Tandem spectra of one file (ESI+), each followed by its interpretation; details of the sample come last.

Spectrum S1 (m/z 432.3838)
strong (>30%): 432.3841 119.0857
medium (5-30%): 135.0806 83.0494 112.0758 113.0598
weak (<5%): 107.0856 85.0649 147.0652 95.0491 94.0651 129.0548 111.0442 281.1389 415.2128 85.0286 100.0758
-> Tentative composition C28H50NO2+. Elutes at 11.7 min.
Annotated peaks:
432.3841: C28H50NO2+ precursor
135.0806: C9H11O+
119.0857: C9H11+
113.0598: C6H9O2+
112.0758: C6H10NO+
107.0856: C8H11+
85.0649: C5H9O+
83.0494: C5H7O+

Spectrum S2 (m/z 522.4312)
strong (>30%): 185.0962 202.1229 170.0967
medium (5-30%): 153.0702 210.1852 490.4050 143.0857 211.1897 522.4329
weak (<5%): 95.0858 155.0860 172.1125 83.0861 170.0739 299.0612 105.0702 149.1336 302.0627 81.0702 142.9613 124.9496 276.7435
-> Ranked ion formulas (unconfirmed): C35H56NO2+, score 0.76. If C35H56NO2+: peaks explained: 490.4050 C34H52NO+, 210.1852 C13H24NO+, 202.1229 C13H16NO+, 185.0962 C13H13O+, 170.0967 C12H12N+, 153.0702 C12H9+, 143.0857 C11H11+. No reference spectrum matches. Elutes at 11.7 min.

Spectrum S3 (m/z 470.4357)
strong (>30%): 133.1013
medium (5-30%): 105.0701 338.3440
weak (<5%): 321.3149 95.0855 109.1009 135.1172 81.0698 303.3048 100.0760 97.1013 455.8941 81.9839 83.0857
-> Tentative composition C32H56NO+. Elutes at 11.8 min.
Annotated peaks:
338.3440: C22H44NO+
321.3149: C22H41O+
133.1013: C10H13+
105.0701: C8H9+

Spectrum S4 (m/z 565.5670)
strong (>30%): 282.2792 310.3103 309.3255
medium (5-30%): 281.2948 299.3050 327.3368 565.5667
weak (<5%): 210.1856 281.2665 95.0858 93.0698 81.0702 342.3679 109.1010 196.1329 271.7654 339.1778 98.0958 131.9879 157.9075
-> Likely N-[2-(hexadecanoylamino)ethyl]octadecanamide, CCCCCCCCCCCCCCCCCC(=O)NCCNC(=O)CCCCCCCCCCCCCCC or a close isomer (C36H72N2O2, [M+H]+). Class: Fatty Acyls. Elutes at 11.7 min.
Ranked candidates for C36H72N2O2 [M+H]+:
0.73 N-[2-(hexadecanoylamino)ethyl]octadecanamide, CCCCCCCCCCCCCCCCCC(=O)NCCNC(=O)CCCCCCCCCCCCCCC
0.27 other
Annotated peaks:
565.5667: C36H73N2O2+ precursor
327.3368: C20H43N2O+
310.3103: C20H40NO+
309.3255: C20H41N2+
299.3050: C18H39N2O+
282.2792: C18H36NO+
281.2948: C18H37N2+

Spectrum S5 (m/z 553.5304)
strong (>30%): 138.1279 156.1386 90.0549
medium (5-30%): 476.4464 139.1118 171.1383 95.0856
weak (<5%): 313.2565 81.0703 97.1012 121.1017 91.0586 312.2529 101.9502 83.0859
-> Ranked ion formulas (unconfirmed): C34H69N2O3+, score 0.79. If right, neutral C34H68N2O3, [M+H]+. If C34H69N2O3+: assigned ions: 476.4464 C31H58NO2+, 171.1383 C10H19O2+, 156.1386 C9H18NO+, 139.1118 C9H15O+, 138.1279 C9H16N+, 95.0856 C7H11+, 90.0549 C3H8NO2+, 81.0703 C6H9+. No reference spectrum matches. Elutes at 11.7 min.

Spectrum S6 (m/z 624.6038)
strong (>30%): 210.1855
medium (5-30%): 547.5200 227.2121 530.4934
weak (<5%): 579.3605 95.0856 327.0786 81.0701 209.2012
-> Tentative composition C38H78N3O3+. Another ion of the same compound would help confirm this. Elutes at 11.7 min.
Annotated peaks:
547.5200: C35H67N2O2+
227.2121: C13H27N2O+
210.1855: C13H24NO+

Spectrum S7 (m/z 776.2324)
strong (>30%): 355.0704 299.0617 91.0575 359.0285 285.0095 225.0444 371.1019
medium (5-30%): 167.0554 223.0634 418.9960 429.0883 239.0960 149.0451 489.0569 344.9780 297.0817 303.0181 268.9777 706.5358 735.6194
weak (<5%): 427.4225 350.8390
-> Likely siloxane background ion. Elutes at 11.6 min.

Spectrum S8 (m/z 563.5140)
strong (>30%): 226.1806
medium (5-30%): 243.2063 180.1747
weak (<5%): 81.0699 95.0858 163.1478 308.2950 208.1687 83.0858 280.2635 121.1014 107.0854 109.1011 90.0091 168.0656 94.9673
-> Tentative composition C35H67N2O3+. Elutes at 11.7 min.
Ranked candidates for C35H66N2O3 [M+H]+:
0.18 CCCCCCCCC=CCCCCCCCCCCCC(=O)NC(=O)CCCCCCCCCCCC(N)=O (in silico)
0.82 other
Annotated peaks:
243.2063: C13H27N2O2+
226.1806: C13H24NO2+
180.1747: C12H22N+

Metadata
Mass spectrometer: Q-Exactive
Run type: blank
Method: Q-Exactive LC-MS/MS
Dataset: DOM Scripps Pier - 02162016
